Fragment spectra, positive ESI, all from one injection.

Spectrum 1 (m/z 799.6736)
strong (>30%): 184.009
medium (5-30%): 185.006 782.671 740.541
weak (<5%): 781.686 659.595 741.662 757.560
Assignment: Tentative composition C46H92N2O6P+. This scan alone may not settle the call. Some main peaks are unassigned, so the spectrum may be mixed. RT 1372 s.

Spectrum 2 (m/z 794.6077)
strong (>30%): 146.983 [C2H5NaO4P+] 735.535 [C41H77NaO7P+]
medium (5-30%): 589.559 [C39H73O3+] 279.270 [C19H35O+] 611.541 [C39H72NaO3+] 794.608 [C44H86NNaO7P+ (precursor)] 307.302 [C21H39O+] 653.552 164.009 [C2H8NNaO4P+] 631.570 [C41H75O4+] 95.086 [C7H11+]
weak (<5%): 121.102 [C9H13+] 135.118 [C10H15+] 97.065 [C6H9O+] 109.102 [C8H13+] 120.967 97.102 123.118
Assignment: Tentatively the lipid PC O-36:2 (C44H86NO7P, [M+Na]+). RT 1373 s.

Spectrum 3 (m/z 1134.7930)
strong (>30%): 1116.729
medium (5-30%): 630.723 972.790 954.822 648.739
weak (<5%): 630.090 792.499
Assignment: Tentative composition C60H112NO18+. This scan alone may not settle the call. Some main peaks are unassigned, so the spectrum may be mixed. RT 1374 s.

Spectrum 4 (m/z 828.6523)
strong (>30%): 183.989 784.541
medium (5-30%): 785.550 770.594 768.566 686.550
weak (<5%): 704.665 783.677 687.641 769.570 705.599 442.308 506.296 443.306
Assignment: Tentative composition C47H91NO8P+. RT 1377 s.

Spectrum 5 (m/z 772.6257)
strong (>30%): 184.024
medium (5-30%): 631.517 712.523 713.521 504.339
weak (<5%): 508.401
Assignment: Tentative composition C44H87NO7P+. This scan alone may not settle the call. RT 1377 s.

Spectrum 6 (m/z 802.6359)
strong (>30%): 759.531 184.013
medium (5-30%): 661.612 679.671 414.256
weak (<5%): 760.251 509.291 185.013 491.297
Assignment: Tentative composition C45H89NO8P+. Some main peaks are unassigned, so the spectrum may be mixed. RT 1380 s.

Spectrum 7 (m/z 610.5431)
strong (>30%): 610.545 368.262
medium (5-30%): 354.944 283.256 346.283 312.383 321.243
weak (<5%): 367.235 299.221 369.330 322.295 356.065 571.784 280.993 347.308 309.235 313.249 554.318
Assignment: The ion is C37H72NO5+. This scan alone may not settle the call. RT 1380 s.

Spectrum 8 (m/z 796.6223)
strong (>30%): 737.550 [C41H79NaO7P+] 146.983 [C2H5NaO4P+] 591.575 [C39H75O3+]
medium (5-30%): 613.557 796.623 [C44H88NNaO7P+ (precursor)]
weak (<5%): 736.539
Assignment: Tentative composition C44H88NNaO7P+. Likely class: Glycerophospholipids. RT 1381 s.

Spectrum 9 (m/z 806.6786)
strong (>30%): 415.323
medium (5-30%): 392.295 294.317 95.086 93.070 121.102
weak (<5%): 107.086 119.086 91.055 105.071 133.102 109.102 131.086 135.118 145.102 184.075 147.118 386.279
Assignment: Low-mass fragments fit 121.102 C9H13+, 95.086 C7H11+, 93.070 C7H9+. No formula scored well. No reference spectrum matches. RT 1381 s.

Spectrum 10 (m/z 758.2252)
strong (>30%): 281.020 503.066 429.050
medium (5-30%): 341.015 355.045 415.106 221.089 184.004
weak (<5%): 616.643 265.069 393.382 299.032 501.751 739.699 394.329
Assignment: Reads as siloxane background ion. This scan alone may not settle the call. RT 1382 s.

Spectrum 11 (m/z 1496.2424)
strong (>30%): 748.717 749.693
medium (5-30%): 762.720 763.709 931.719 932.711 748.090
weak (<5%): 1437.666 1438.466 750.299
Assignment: Tentative composition C84H173N2O14P2+. Another ion of the same compound would help confirm this. Some main peaks are unassigned, so the spectrum may be mixed. RT 1383 s.

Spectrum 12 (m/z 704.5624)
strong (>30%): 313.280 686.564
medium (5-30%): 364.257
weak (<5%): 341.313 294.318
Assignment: Tentative composition C39H79NO7P+. This scan alone may not settle the call. Some main peaks are unassigned, so the spectrum may be mixed. RT 1386 s.

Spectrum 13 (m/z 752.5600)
strong (>30%): 164.009 [C2H8NNaO4P+] 709.519 [C39H75NaO7P+] 120.967 279.270 [C19H35O+] 589.559 [C39H73O3+]
medium (5-30%): 469.272 [C23H43NaO6P+] 611.541 [C39H72NaO3+] 145.999 [C2H6NNaO3P+] 752.562 [C41H80NNaO7P+ (precursor)] 121.102 [C9H13+] 95.086 [C7H11+] 97.102 [C7H13+] 135.118 [C10H15+] 97.065 [C6H9O+] 417.241 [C19H39NaO6P+] 109.102 [C8H13+] 386.245 [C18H38NNaO4P+] 293.286 [C20H37O+]
Assignment: Tentative composition C41H80NNaO7P+. Likely class: Glycerophospholipids. This scan alone may not settle the call. RT 1387 s.

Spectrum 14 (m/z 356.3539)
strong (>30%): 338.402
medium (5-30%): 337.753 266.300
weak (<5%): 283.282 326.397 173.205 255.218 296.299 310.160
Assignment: Tentative composition C22H46NO2+. Some main peaks are unassigned, so the spectrum may be mixed. RT 1389 s.

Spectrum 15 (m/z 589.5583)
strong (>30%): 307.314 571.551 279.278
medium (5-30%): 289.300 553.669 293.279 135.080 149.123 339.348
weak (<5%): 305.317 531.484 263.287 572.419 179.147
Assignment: Tentative composition C39H73O3+. This scan alone may not settle the call. Some main peaks are unassigned, so the spectrum may be mixed. RT 1390 s.

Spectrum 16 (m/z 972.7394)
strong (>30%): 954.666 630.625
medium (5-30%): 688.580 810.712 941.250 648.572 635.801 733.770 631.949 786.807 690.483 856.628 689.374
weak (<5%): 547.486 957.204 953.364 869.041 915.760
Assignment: Tentative composition C54H102NO13+. RT 1393 s.

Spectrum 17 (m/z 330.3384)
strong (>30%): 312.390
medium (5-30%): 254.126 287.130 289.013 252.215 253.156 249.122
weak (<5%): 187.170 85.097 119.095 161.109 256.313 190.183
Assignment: Tentative composition C20H44NO2+. Some main peaks are unassigned, so the spectrum may be mixed. RT 1393 s.

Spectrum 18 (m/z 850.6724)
strong (>30%): 184.017 [C7H7NO3P+] 790.612
medium (5-30%): 791.629 709.630 [C44H86O4P+]
weak (<5%): 789.716 538.459 807.687
Assignment: Tentatively the lipid PC 42:3 (C50H94NO8P, [M+H-H2O]+). This scan alone may not settle the call. RT 1396 s.

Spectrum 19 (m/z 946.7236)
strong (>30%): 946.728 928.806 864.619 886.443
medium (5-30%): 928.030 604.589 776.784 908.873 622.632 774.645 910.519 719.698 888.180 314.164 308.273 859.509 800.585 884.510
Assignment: Tentative composition C52H100NO13+. This scan alone may not settle the call. Some main peaks are unassigned, so the spectrum may be mixed. RT 1397 s.

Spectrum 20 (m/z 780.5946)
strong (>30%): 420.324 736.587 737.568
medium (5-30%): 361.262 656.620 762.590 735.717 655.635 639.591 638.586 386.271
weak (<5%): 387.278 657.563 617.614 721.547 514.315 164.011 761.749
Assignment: Tentative composition C45H83NO7P+. RT 1399 s.

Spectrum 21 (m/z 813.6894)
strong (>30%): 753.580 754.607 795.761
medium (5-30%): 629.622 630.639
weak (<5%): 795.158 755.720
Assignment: Tentative composition C47H94N2O6P+. This scan alone may not settle the call. Some main peaks are unassigned, so the spectrum may be mixed. RT 1401 s.

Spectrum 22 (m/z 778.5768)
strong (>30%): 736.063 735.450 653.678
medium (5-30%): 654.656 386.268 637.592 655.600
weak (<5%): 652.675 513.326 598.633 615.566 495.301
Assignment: Tentative composition C43H82NNaO7P+. This scan alone may not settle the call. Some main peaks are unassigned, so the spectrum may be mixed. RT 1401 s.

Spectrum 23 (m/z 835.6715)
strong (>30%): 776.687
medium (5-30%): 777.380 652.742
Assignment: Tentative composition C47H93N2NaO6P+. This scan alone may not settle the call. RT 1402 s.

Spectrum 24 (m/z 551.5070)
strong (>30%): 551.507 [C35H67O4+ (precursor)] 95.086 [C7H11+] 109.102 [C8H13+] 239.239 [C16H31O+]
medium (5-30%): 97.102 [C7H13+] 123.118 [C9H15+] 137.133 [C10H17+] 111.118 [C8H15+] 221.228 [C16H29+]
weak (<5%): 151.149 [C11H19+] 125.133 [C9H17+] 165.165 [C12H21+] 211.207 99.118 139.149
Assignment: The ion is C35H67O4+. Likely class: Glycerolipids. RT 1403 s.

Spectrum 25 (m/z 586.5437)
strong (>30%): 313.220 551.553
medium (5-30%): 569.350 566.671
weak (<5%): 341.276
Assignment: Tentative composition C35H72NO5+. Some main peaks are unassigned, so the spectrum may be mixed. RT 1404 s.

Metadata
Sample origin: Homo sapiens
MS platform: LTQ Orbitrap Velos
Preparation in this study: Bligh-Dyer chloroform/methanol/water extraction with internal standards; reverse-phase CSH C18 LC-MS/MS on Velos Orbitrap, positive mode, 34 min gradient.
Run details: strain: HEK293T; material: cells; treatment: viral protein NSP4 plasmid; time: 48 h
Project: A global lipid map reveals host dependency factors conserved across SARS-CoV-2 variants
